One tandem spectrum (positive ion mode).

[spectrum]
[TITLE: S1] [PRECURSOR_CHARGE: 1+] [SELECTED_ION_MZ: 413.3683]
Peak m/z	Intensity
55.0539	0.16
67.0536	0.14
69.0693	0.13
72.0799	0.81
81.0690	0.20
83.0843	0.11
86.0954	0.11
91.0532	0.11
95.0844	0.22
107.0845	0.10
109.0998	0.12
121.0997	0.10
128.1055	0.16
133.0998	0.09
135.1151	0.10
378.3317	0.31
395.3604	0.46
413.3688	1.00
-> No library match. Formula: undetermined. Precursor loses H2O + NH3 to 378.3317. Low-mass fragments fit 81.0690 C6H9+, 72.0799 C4H10N+, 69.0693 C5H9+, 67.0536 C5H7+, 55.0539 C4H7+. tR 377 s.

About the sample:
Organism: Mus musculus
Instrument: Q Exactive
Material: feces
Method: Q Exactive
Strain: C57BL/6J
Data set: Hyperglycemic Gut Antibiotic Resilience
